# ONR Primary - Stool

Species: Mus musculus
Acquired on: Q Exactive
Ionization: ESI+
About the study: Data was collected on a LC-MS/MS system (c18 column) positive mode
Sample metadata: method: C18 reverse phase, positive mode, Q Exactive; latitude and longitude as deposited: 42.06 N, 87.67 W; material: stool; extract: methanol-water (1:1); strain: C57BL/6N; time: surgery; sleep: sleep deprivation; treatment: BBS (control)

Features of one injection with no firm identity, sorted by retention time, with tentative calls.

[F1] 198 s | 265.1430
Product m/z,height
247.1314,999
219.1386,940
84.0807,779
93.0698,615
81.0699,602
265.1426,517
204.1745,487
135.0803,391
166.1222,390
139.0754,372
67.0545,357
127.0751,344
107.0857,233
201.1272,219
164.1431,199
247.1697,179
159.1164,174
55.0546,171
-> Losses from the precursor: CH2O2 to 219.1386, CH2O2 + H2O to 201.1272. Small ions: 159.1164 C12H15+, 135.0803 C9H11O+, 127.0751 C7H11O2+, 107.0857 C8H11+, 93.0698 C7H9+, 84.0807 C5H10N+, 81.0699 C6H9+, 67.0545 C5H7+, 55.0546 C4H7+. Often a marker: 84.0807 (lysine or pipecolate immonium); isomers are possible.

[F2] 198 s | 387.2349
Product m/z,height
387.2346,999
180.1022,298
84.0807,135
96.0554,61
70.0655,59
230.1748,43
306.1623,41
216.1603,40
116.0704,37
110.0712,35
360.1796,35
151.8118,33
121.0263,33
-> Small ions: 116.0704 C5H10NO2+, 110.0712 C5H8N3+, 96.0554 C4H6N3+, 84.0807 C5H10N+, 70.0655 C4H8N+. Often a marker: 84.0807 (lysine or pipecolate immonium), 70.0655 (proline immonium); isomers are possible.

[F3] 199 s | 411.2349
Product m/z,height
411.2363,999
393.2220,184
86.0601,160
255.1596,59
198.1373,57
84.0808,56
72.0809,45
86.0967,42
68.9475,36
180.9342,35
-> Small ions: 86.0967 C5H12N+, 86.0601 C4H8NO+, 84.0808 C5H10N+, 72.0809 C4H10N+. Often a marker: 86.0967 (leucine or isoleucine immonium), 84.0808 (lysine or pipecolate immonium); isomers are possible.

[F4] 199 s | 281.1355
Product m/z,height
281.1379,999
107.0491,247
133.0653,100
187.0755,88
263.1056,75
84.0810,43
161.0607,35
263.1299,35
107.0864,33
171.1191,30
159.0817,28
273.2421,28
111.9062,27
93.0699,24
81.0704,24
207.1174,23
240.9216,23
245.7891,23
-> Small ions: 93.0699 C7H9+, 84.0810 C5H10N+, 81.0704 C6H9+. Often a marker: 84.0810 (lysine or pipecolate immonium); isomers are possible.

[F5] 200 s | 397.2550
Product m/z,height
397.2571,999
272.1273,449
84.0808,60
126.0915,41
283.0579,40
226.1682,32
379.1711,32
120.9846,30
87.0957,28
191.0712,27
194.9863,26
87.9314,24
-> Small ions: 126.0915 C7H12NO+, 84.0808 C5H10N+.

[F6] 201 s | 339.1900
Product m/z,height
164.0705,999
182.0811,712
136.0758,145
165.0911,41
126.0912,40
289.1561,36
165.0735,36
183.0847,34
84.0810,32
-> Small ions: 136.0758 C8H10NO+. Ranked ion formulas (unconfirmed): C17H27N2O5+ (score 0.13, explains 80%).

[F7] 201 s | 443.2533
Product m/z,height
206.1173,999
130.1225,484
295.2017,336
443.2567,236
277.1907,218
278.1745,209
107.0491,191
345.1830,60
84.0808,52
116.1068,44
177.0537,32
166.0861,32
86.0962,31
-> Ion C25H35N2O5+, likely [M+H]+ of C25H34N2O5; structure open.
Structure candidates for C25H34N2O5 [M+H]+, most likely first: O=C(CCc1ccc(O)cc1)NCCCN(CCCCO)C(=O)CCc1ccc(O)cc1 (in silico), p=18%; other, p=82%
Peaks: 84.0808: C5H10N+; 107.0491: C7H7O+; 116.1068: C6H14NO+; 130.1225: C7H16NO+; 206.1173: C12H16NO2+; 277.1907: C16H25N2O2+; 278.1745: C16H24NO3+; 295.2017: C16H27N2O3+; 443.2567: C25H35N2O5+ (precursor)

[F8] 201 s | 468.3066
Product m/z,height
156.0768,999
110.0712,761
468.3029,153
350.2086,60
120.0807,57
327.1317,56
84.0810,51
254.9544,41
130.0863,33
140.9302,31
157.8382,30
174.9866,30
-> Ion formula probably C24H42N3O6+. This scan alone may not settle the call.
Peaks: 84.0810: C5H10N+; 110.0712: C5H8N3+; 120.0807: C8H10N+; 156.0768: C6H10N3O2+; 468.3029: C24H42N3O6+ (precursor)

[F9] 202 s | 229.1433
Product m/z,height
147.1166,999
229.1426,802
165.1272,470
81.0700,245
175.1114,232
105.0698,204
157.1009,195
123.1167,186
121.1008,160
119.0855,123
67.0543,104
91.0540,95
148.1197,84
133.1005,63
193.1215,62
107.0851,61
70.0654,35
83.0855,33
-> Likely the lipid FA 12:2;O2 (C12H20O4, [M+H]+).
Peaks: 67.0543: C5H7+; 81.0700: C6H9+; 91.0540: C7H7+; 105.0698: C8H9+; 107.0851: C8H11+; 119.0855: C9H11+; 121.1008: C9H13+; 123.1167: C9H15+; 133.1005: C10H13+; 147.1166: C11H15+; 157.1009: C12H13+; 165.1272: C11H17O+; 175.1114: C12H15O+; 193.1215: C12H17O2+; 229.1426: C12H21O4+ (precursor)

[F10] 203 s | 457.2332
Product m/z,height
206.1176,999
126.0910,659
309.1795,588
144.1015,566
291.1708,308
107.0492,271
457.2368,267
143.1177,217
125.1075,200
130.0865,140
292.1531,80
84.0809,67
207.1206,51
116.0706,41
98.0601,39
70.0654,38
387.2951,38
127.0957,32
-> Ion formula probably C25H33N2O6+.
Structure candidates for C25H32N2O6 [M+H]+, most likely first: O=C(O)CCCN(CCCNC(=O)CCc1ccc(O)cc1)C(=O)CCc1ccc(O)cc1 (in silico), p=12%; other, p=88%
Peaks: 84.0809: C5H10N+; 107.0492: C7H7O+; 116.0706: C5H10NO2+; 125.1075: C7H13N2+; 126.0910: C7H12NO+; 130.0865: C6H12NO2+; 143.1177: C7H15N2O+; 144.1015: C7H14NO2+; 206.1176: C12H16NO2+; 291.1708: C16H23N2O3+; 292.1531: C16H22NO4+; 309.1795: C16H25N2O4+; 457.2368: C25H33N2O6+ (precursor)

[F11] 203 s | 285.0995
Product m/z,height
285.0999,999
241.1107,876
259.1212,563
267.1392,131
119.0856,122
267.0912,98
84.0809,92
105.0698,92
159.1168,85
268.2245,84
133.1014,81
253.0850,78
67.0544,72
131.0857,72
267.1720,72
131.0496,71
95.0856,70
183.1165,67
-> Losses from the precursor: CO2 to 241.1107. Small ions: 133.1014 C10H13+, 131.0857 C10H11+, 119.0856 C9H11+, 105.0698 C8H9+, 95.0856 C7H11+, 84.0809 C5H10N+, 67.0544 C5H7+.

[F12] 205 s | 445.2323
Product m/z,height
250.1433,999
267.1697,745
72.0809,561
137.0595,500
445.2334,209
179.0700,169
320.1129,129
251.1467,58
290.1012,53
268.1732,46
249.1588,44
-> [M+H]+ of C24H32N2O6; best candidate, uncertain: JBIR-94, COc1cc(CCC(=O)NCCCCNC(=O)CCc2ccc(O)c(OC)c2)ccc1O.
Structure candidates for C24H32N2O6 [M+H]+, most likely first: JBIR-94, COc1cc(CCC(=O)NCCCCNC(=O)CCc2ccc(O)c(OC)c2)ccc1O, p=70%; other, p=30%
Peaks: 72.0809: C4H10N+; 137.0595: C8H9O2+; 179.0700: C10H11O3+; 249.1588: C14H21N2O2+; 250.1433: C14H20NO3+; 267.1697: C14H23N2O3+; 290.1012: C15H16NO5+; 320.1129: C16H18NO6+; 445.2334: C24H33N2O6+ (precursor)

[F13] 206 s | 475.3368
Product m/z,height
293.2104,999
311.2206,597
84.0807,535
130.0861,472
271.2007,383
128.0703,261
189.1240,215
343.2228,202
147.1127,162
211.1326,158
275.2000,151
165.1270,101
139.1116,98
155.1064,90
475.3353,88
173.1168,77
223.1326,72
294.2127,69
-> Ion formula probably C24H47N2O7+.
Peaks: 84.0807: C5H10N+; 128.0703: C6H10NO2+; 130.0861: C6H12NO2+; 139.1116: C9H15O+; 147.1127: C6H15N2O2+; 155.1064: C9H15O2+; 165.1270: C11H17O+; 173.1168: C9H17O3+; 189.1240: C8H17N2O3+; 211.1326: C12H19O3+; 223.1326: C13H19O3+; 271.2007: C14H27N2O3+; 311.2206: C18H31O4+; 343.2228: C17H31N2O5+; 475.3353: C24H47N2O7+ (precursor)

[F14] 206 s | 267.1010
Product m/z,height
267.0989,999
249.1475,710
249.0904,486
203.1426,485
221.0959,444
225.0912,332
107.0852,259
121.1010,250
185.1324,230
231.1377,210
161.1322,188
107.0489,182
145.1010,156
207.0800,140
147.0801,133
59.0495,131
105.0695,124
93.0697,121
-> Losses from the precursor: H2O to 249.0904, C2H2O to 225.0912, CH2O2 to 221.0959, C2H4O2 to 207.0800. Small ions: 145.1010 C11H13+, 121.1010 C9H13+, 107.0489 C7H7O+, 105.0695 C8H9+, 93.0697 C7H9+, 59.0495 C3H7O+.

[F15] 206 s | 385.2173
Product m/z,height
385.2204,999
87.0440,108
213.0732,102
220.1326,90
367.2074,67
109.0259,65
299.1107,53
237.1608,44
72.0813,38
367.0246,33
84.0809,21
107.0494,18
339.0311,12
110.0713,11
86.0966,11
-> Losses from the precursor: H2O to 367.2074. Small ions: 110.0713 C5H8N3+, 107.0494 C7H7O+, 87.0440 C4H7O2+, 86.0966 C5H12N+, 84.0809 C5H10N+, 72.0813 C4H10N+. Often a marker: 84.0809 (lysine or pipecolate immonium); isomers are possible.

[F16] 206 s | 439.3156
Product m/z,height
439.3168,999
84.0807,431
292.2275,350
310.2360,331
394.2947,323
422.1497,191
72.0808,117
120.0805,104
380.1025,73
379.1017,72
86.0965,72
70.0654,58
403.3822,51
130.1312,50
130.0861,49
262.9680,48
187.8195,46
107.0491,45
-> Ion formula probably C24H43N2O5+. This scan alone may not settle the call.
Peaks: 70.0654: C4H8N+; 72.0808: C4H10N+; 84.0807: C5H10N+; 86.0965: C5H12N+; 107.0491: C7H7O+; 120.0805: C8H10N+; 130.0861: C6H12NO2+; 292.2275: C18H30NO2+; 394.2947: C23H40NO4+; 439.3168: C24H43N2O5+ (precursor)

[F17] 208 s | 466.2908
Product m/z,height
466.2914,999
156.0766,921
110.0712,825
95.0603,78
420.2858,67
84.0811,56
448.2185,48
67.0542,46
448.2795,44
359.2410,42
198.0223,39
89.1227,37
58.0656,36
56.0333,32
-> Ion C24H40N3O6+, likely [M+H]+ of C24H39N3O6; structure open.
Peaks: 67.0542: C5H7+; 84.0811: C5H10N+; 95.0603: C5H7N2+; 110.0712: C5H8N3+; 156.0766: C6H10N3O2+; 420.2858: C23H38N3O4+; 448.2795: C24H38N3O5+; 466.2914: C24H40N3O6+ (precursor)

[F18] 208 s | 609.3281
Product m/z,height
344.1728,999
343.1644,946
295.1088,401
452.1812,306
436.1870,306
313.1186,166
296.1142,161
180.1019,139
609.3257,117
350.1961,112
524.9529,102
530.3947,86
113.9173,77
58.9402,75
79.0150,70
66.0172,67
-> Ion formula probably C33H45N4O7+. Likely class: Tetrapyrroles and derivatives. This scan alone may not settle the call.
Peaks: 180.1019: C10H14NO2+; 295.1088: C17H15N2O3+; 313.1186: C17H17N2O4+; 343.1644: C19H23N2O4+; 344.1728: C19H24N2O4+•; 350.1961: C19H28NO5+; 436.1870: C24H26N3O5+; 452.1812: C24H26N3O6+; 609.3257: C33H45N4O7+ (precursor)

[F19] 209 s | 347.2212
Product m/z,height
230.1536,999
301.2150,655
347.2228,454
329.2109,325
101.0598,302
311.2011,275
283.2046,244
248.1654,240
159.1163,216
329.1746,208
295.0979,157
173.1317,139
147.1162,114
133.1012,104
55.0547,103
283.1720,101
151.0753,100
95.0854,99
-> The ion is C21H31O4+.
Peaks: 55.0547: C4H7+; 95.0854: C7H11+; 101.0598: C5H9O2+; 133.1012: C10H13+; 147.1162: C11H15+; 151.0753: C9H11O2+; 159.1163: C12H15+; 173.1317: C13H17+; 283.2046: C20H27O+; 301.2150: C20H29O2+; 311.2011: C21H27O2+; 329.2109: C21H29O3+; 347.2228: C21H31O4+ (precursor)

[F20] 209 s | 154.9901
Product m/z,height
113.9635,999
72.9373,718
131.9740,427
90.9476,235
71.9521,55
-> Reads as inorganic or metal-containing ion.

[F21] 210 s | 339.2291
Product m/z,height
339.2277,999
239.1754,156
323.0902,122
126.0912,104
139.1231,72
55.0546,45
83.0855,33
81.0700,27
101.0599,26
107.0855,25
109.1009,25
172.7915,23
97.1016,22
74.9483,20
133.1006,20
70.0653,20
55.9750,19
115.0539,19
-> Ion formula probably C18H31N2O4+. This scan alone may not settle the call.
Peaks: 55.0546: C4H7+; 70.0653: C4H8N+; 81.0700: C6H9+; 83.0855: C6H11+; 97.1016: C7H13+; 101.0599: C5H9O2+; 107.0855: C8H11+; 109.1009: C8H13+; 115.0539: C9H7+; 126.0912: C7H12NO+; 133.1006: C10H13+; 139.1231: C8H15N2+; 239.1754: C13H23N2O2+; 339.2277: C18H31N2O4+ (precursor)

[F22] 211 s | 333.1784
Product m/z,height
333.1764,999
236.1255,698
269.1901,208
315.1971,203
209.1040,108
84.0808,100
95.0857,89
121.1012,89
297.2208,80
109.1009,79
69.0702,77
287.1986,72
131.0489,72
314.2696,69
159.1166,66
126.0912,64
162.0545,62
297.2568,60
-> Ion formula probably C16H26N2NaO4+.
Peaks: 69.0702: C5H9+; 84.0808: C5H10N+; 95.0857: C7H11+; 109.1009: C8H13+; 121.1012: C9H13+; 126.0912: C7H12NO+; 131.0489: C9H7O+; 159.1166: C12H15+; 162.0545: C9H8NO2+; 209.1040: C11H15NO3+•; 236.1255: C11H19NNaO3+; 333.1764: C16H26N2NaO4+ (precursor)

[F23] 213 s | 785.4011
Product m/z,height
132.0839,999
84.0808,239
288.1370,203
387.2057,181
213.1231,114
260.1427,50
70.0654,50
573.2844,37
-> Ion C38H57N8O8S+, likely [M+H]+ of C38H56N8O8S; structure open.
Structure candidates for C38H56N8O8S [M+H]+, most likely first: CSCCC(C(=O)NC(CCC(N)=O)C(=O)NC(C(=O)NC(Cc1c[nH]c2ccccc12)C(=O)N1CCCC1C(=O)N1CCCC1C(=O)O)C(C)C)N(C)C (in silico), p=10%; other, p=90%
Peaks: 70.0654: C4H8N+; 84.0808: C5H10N+; 132.0839: C6H14NS+

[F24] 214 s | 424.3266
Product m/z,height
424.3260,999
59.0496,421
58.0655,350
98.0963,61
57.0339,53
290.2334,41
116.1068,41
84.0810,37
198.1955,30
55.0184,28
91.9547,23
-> Ranked ion formulas (unconfirmed): C21H46NO7+ (score 0.80, explains 88%). If C21H46NO7+: fragment formulas: 290.2334 C15H32NO4+, 59.0496 C3H7O+, 57.0339 C3H5O+, 55.0184 C3H3O+.

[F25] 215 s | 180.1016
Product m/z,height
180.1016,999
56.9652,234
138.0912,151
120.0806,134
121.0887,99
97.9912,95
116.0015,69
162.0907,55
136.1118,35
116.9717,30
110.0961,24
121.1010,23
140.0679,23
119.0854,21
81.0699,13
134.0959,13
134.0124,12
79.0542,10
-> The ion is C10H14NO2+.
Peaks: 79.0542: C6H7+; 81.0699: C6H9+; 110.0961: C7H12N+; 119.0854: C9H11+; 120.0806: C8H10N+; 121.0887: C8H11N+•; 121.1010: C9H13+; 134.0959: C9H12N+; 136.1118: C9H14N+; 138.0912: C8H12NO+; 162.0907: C10H12NO+; 180.1016: C10H14NO2+ (precursor)
